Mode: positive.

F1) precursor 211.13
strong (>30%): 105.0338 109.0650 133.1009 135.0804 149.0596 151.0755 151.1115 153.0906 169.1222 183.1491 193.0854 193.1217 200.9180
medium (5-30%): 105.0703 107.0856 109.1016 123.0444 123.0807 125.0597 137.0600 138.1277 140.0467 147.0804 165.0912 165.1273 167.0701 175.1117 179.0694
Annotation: Low-mass fragments fit 138.1277 C9H16N+, 135.0804 C9H11O+. tR 1.1 min.

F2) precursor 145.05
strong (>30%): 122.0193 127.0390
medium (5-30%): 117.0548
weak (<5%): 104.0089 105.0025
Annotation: Low-mass fragments fit 127.0390 C6H7O3+, 117.0548 C5H9O3+. tR 1.1 min.

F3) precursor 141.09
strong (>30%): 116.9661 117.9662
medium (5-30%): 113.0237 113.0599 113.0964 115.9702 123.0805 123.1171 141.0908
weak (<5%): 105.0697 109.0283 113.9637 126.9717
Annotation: Low-mass fragments fit 123.0805 C8H11O+, 113.0964 C7H13O+, 113.0599 C6H9O2+. tR 1.1 min.

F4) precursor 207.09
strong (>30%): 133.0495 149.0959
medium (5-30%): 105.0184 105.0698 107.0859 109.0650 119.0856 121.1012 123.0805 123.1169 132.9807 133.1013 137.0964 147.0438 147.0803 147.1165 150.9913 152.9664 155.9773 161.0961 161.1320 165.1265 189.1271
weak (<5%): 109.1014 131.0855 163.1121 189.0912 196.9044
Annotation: Low-mass fragments fit 137.0964 C9H13O+, 133.1013 C10H13+, 105.0698 C8H9+. tR 1.1 min.

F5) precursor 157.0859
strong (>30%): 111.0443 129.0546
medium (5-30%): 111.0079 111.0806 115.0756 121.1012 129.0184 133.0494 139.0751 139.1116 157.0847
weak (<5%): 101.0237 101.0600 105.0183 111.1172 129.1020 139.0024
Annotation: Low-mass fragments fit 129.0546 C6H9O3+, 115.0756 C6H11O2+, 111.0806 C7H11O+, 111.0443 C6H7O2+. tR 1.1 min.

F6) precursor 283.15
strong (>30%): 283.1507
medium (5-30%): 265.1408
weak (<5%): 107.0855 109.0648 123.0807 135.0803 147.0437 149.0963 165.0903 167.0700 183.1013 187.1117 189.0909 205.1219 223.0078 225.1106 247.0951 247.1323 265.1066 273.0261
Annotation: No confident match or formula. tR 1.1 min.

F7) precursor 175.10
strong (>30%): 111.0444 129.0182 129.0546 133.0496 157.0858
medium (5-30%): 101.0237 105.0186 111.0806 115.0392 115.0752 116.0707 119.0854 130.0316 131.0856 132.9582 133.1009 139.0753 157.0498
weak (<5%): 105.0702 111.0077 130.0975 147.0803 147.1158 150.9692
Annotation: Low-mass fragments fit 133.1009 C10H13+, 131.0856 C10H11+, 119.0854 C9H11+. tR 1.1 min.

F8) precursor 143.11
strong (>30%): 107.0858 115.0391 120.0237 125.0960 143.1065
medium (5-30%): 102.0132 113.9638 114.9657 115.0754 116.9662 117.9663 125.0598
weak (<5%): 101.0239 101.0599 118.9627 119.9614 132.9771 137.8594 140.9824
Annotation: Unknown. tR 1.1 min.

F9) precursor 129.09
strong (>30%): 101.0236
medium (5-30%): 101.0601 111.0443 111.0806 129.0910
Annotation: Low-mass fragments fit 111.0806 C7H11O+, 101.0601 C5H9O2+. tR 1.0 min.

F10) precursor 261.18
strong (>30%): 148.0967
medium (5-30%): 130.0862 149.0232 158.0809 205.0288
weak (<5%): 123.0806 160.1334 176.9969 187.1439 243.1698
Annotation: Low-mass fragments fit 148.0967 C6H14NO3+, 130.0862 C6H12NO2+. tR 1.1 min.

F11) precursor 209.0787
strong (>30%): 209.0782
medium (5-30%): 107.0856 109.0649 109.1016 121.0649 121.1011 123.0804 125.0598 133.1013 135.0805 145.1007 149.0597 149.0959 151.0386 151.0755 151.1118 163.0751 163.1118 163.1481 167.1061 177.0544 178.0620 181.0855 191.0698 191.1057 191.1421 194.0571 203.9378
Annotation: Low-mass fragments fit 125.0598 C7H9O2+, 123.0804 C8H11O+, 109.1016 C8H13+, 109.0649 C7H9O+, 107.0856 C8H11+. tR 1.0 min.

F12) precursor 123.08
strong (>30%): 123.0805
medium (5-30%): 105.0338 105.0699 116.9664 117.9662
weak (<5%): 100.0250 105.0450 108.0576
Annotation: Low-mass fragments fit 105.0699 C8H9+. tR 1.1 min.

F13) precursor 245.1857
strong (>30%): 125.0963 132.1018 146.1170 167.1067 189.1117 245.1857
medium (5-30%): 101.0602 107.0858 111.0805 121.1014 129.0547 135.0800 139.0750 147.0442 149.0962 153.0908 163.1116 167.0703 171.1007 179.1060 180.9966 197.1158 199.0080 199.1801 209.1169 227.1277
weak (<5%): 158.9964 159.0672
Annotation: Low-mass fragments fit 129.0547 C6H9O3+, 125.0963 C8H13O+, 111.0805 C7H11O+, 101.0602 C5H9O2+. tR 1.1 min.

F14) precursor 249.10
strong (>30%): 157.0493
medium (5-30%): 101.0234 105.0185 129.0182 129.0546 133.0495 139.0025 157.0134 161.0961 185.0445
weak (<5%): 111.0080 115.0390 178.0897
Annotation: Low-mass fragments fit 129.0546 C6H9O3+, 101.0234 C4H5O3+. tR 1.1 min.

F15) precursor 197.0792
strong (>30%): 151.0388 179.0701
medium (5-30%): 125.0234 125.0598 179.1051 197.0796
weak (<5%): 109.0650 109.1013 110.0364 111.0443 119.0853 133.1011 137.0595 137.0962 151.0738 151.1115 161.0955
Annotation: Low-mass fragments fit 125.0598 C7H9O2+, 125.0234 C6H5O3+. tR 1.1 min.

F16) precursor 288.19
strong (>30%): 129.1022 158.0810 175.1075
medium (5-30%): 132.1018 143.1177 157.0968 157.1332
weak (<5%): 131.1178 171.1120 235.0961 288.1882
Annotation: Low-mass fragments fit 129.1022 C6H13N2O+. tR 1.1 min.

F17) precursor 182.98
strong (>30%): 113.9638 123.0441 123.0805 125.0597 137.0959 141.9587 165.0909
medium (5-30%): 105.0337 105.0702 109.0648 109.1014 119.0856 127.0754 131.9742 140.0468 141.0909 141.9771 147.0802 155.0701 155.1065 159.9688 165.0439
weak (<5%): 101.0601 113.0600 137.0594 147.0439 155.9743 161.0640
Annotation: Unassigned. tR 1.1 min.

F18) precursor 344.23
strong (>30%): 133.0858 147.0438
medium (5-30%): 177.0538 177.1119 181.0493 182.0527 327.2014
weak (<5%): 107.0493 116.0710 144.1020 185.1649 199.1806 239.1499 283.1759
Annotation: No confident match or formula. tR 1.1 min.

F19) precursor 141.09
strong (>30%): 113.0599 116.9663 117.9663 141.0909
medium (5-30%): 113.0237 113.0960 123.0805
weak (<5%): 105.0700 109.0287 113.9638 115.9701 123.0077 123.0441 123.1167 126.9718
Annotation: Low-mass fragments fit 123.0805 C8H11O+, 113.0599 C6H9O2+. tR 1.0 min.

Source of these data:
Listed for the study as a whole: Homo sapiens, Felis catus
MS platform: qExactive
Sample: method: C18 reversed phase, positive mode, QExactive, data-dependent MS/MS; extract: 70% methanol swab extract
Data set: Fermentation Festival Samples GNPS
MassIVE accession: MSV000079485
